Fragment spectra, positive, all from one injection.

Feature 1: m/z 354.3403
95.0866 59 C7H11+
97.1022 100 C7H13+
109.1023 56 C8H13+
111.1181 83 C8H15+
121.1024 17 C9H13+
123.1181 37 C9H15+
125.1337 37 C9H17+
133.1027 12 C10H13+
135.1182 20 C10H15+
137.1338 24 C10H17+
139.1495 10 C10H19+
147.1184 15 C11H15+
149.1339 16 C11H17+
151.1133 17 C10H15O+
151.1496 18 C11H19+
161.1342 18 C12H17+
163.1498 11 C12H19+
165.1290 22 C11H17O+
165.1656 16 C12H21+
175.1499 22 C13H19+
179.1447 24 C12H19O+
179.1812 18 C13H23+
189.1655 18 C14H21+
193.1606 23 C13H21O+
193.1967 14 C14H25+
203.1811 11
207.1765 25
221.1921 17
235.2078 13
263.2395 13
291.3075 39 C21H39+ (loss of CH5NO2)
301.2921 41 C22H37+ (loss of 2 H2O + NH3)
309.3182 15 C21H41O+ (loss of CH3NO)
319.3029 84 C22H39O+ (loss of H2O + NH3)
337.3137 48 C22H41O2+ (loss of NH3)
354.3414 42 precursor
Call: Ion formula probably C22H44NO2+. It comes off at 26.8 min.

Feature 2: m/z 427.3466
95.0866 4 C7H11+
97.1023 2
107.0865 1
109.1024 4 C8H13+
111.0818 2
121.1022 3
123.1182 4
125.0973 2
129.0926 2
135.1182 4
137.1333 2
139.1131 3
149.1342 3
153.1290 3
157.1239 2
163.1497 3
165.1294 2
167.1449 3
171.1401 1
181.1603 2
185.1551 2
219.2130 10 C16H27+
229.1975 2
237.2238 16 C16H29O+
247.2081 4
255.2345 3
263.2035 3
265.2189 12 C17H29O2+
283.2296 41 C17H31O3+
301.2404 100 C17H33O4+
319.2660 4
337.2772 32 C21H37O3+ (loss of C4H10O2)
355.2878 50 C21H39O4+ (loss of C4H8O)
371.1239 4
409.3366 5 C25H45O4+ (loss of H2O)
427.3477 6 precursor
Call: Ion formula probably C25H47O5+. A better scan would help confirm this. It comes off at 24.4 min.

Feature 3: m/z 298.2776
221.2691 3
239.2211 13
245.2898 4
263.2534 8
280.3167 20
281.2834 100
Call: Ion formula probably C18H36NO2+. A better scan would help confirm this. Much of the strong signal is not assigned to this ion. It comes off at 24.3 min.

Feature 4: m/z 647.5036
94.0274 2
108.0432 1
151.0983 3
164.1061 1
165.1140 2
190.1214 1
194.1172 34 C9H17NNaO2+
205.1463 2
206.1175 2
220.1332 100
233.1412 11 C11H21O5+
234.1486 2
248.1641 2
250.1439 11
280.1547 7
283.2662 2
293.2235 1
318.2436 13
319.2500 1
320.2594 14
334.2381 2
337.2489 3
350.2338 18
352.2497 2
491.3868 2
543.4218 1
547.4121 2
647.5043 31 precursor
Call: Likely formula C36H68N2O6 ([M+Na]+, ion C36H68N2NaO6+). It comes off at 24.3 min.

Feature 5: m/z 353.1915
95.0866 16 C7H11+
97.1023 12 C7H13+
107.0869 1 C8H11+
109.1024 17 C8H13+
111.1181 6 C8H15+
121.1025 3 C9H13+
123.1182 10 C9H15+
125.1341 2 C9H17+
133.1030 1 C10H13+
135.1180 3 C10H15+
137.1338 5 C10H17+
147.0819 3 C10H11O+
147.1184 8 C11H15+
149.1341 4 C11H17+
151.1494 3 C11H19+
159.0223 20 C6H8O3P+
161.1335 1 C12H17+
163.1497 4 C12H19+
165.0328 4 C5H10O4P+
165.1654 2 C12H21+
179.1815 3 C13H23+
189.1658 1 C14H21+
211.0540 12 C10H12O3P+
215.0853 7 C10H16O3P+
235.2447 8
245.2290 4 C18H29+
253.2556 6
263.2396 11
281.2508 7
297.1286 5 C15H22O4P+ (loss of C4H8)
299.2611 20
318.2907 1
323.1798 2 C18H28O3P+ (loss of CH2O)
335.2980 10
336.3015 14
353.1911 100 precursor
Call: Ion formula probably C19H30O4P+. It comes off at 25.0 min.
Structure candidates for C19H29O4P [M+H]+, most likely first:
  CC(C)(C)c1ccc(OP2OCC3(COC3)CO2)c(C(C)(C)C)c1 (in silico) (17%)
  none of these (83%)

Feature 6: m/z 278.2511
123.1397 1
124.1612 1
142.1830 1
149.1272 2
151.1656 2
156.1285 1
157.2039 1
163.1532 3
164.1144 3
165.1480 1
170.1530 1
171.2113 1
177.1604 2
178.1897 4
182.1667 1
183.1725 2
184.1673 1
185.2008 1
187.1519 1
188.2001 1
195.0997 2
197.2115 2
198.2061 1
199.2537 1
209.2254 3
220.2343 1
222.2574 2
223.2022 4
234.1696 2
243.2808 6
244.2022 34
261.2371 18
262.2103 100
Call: Ion formula probably C18H32NO+. A better scan would help confirm this. Much of the strong signal is not assigned to this ion. It comes off at 24.4 min.

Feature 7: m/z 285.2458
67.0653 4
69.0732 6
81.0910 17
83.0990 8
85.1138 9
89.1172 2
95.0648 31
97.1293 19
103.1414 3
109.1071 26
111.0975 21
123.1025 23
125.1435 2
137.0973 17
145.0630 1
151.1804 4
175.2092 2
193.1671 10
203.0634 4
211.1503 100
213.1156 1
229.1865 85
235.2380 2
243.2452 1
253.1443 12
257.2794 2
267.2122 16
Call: The ion is C17H33O3+. A better scan would help confirm this. Much of the strong signal is not assigned to this ion. It comes off at 24.1 min.

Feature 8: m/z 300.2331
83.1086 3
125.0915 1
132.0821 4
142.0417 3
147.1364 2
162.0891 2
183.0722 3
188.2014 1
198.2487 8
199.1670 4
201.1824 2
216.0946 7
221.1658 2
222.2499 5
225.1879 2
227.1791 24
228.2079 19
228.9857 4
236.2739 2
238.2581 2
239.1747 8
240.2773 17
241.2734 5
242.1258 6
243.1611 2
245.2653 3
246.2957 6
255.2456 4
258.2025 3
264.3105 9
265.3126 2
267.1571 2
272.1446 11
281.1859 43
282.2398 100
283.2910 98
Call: Ion formula probably C18H31NNaO+. This ion alone may not settle the call. Much of the strong signal is not assigned to this ion. It comes off at 24.3 min.

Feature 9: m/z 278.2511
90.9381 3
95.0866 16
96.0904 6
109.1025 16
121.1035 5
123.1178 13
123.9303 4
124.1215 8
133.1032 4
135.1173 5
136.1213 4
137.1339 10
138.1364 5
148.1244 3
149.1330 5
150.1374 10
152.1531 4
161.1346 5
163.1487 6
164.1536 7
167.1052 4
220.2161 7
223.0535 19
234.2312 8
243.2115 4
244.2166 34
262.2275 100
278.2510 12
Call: Ion formula probably C18H32NO+. A better scan would help confirm this. It comes off at 24.4 min.

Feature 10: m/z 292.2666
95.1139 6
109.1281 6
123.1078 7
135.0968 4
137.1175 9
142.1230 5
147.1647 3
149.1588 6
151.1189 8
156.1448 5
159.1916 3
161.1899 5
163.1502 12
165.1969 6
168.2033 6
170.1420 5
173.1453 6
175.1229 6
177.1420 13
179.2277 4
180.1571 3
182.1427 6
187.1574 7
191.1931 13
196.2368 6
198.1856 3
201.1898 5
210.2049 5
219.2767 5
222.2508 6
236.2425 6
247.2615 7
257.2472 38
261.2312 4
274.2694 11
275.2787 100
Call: Ion formula probably C19H34NO+. A better scan would help confirm this. Much of the strong signal is not assigned to this ion. It comes off at 25.1 min.

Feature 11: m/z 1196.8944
99.0813 12 C6H11O+
115.0764 25 C6H11O2+
117.0921 100 C6H13O2+
133.0390 3
157.1245 7 C9H17O2+
167.7992 3
167.8128 3
175.1347 31 C9H19O3+
196.0139 4
233.1764 6 C12H25O4+
237.9113 4
320.9073 4
420.2405 4
511.0353 4
802.8295 4
831.3538 4
979.2269 4
Call: Likely formula C60H122O21 ([M+NH4]+, ion C60H126NO21+). It comes off at 25.0 min.
Structure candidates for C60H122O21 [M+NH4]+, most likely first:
  CC(O)COC(C)COC(C)COC(C)COC(C)COC(C)COC(C)COC(C)COC(C)COC(C)COC(C)COC(C)COC(C)COC(C)COC(C)COC(C)COC(C)COC(C)COC(C)COC(C)CO (48%)
  none of these (52%)

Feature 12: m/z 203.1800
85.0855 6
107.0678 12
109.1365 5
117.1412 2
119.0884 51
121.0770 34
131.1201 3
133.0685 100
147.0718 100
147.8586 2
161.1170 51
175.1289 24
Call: Ion formula probably C15H23+. A better scan would help confirm this. Much of the strong signal is not assigned to this ion. It comes off at 26.0 min.

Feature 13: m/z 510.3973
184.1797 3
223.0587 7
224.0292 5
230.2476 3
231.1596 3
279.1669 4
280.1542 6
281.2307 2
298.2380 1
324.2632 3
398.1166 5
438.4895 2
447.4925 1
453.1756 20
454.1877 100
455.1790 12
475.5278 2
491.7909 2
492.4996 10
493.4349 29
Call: The ion is C26H57NO6P+. A better scan would help confirm this. It comes off at 25.0 min.

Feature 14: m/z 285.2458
95.0866 12 C7H11+
97.1023 3 C7H13+
103.0766 2 C5H11O2+
109.1024 8 C8H13+
111.1181 3 C8H15+
117.0923 1 C6H13O2+
123.1182 5 C9H15+
137.1339 3 C10H17+
151.1499 1 C11H19+
193.1973 1 C14H25+ (loss of C3H8O3)
211.2079 7 C14H27O+ (loss of C3H6O2)
229.2186 14 C14H29O2+ (loss of C3H4O)
285.2456 100 precursor
Call: Tentatively the lipid MG 14:0 (C17H34O4, [M+H-H2O]+). It comes off at 24.1 min.

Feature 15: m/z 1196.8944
291.2000 28 C18H27O3+
309.3677 3
347.1517 4
349.1360 40
367.2175 7 C20H31O6+
389.3612 3
407.3272 24
465.2888 36
483.2015 4
523.3733 27
541.4938 9
581.4440 18
599.4398 6
639.5557 15
657.5869 7
696.5527 3
697.4589 10
715.5486 4
755.6282 9
773.7797 4
813.7231 10
870.5420 3
871.7606 12
929.7284 6 C49H101O15+
978.3871 3
985.7870 4 C53H109O15+
987.8374 6
1045.8593 3
1077.2388 3
1103.2087 3
1103.8524 2
1121.8490 4
1177.9991 3
1179.2249 29
1179.8666 100 C60H123O21+ (loss of NH3)
1180.8632 4 C59H122NO21+ (loss of CH4)
Call: Ion formula probably C60H126NO21+. A better scan would help confirm this. It comes off at 25.0 min.

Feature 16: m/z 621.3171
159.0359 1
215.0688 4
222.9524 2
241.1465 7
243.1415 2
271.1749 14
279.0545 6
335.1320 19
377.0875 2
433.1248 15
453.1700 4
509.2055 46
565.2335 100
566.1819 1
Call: The ion is C33H51O7P2+. A better scan would help confirm this. Much of the strong signal is not assigned to this ion. It comes off at 24.2 min.

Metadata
Organism: Mus musculus
Mass spectrometer: LTQ Orbitrap Velos
Preparation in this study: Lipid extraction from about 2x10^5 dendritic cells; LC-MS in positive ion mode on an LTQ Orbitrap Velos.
Treatment: untreated
Material: dendritic cells
Time: 0 h
Method: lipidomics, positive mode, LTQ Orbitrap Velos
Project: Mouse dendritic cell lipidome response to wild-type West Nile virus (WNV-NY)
Tags: omics, proteomics, West Nile virus
MassIVE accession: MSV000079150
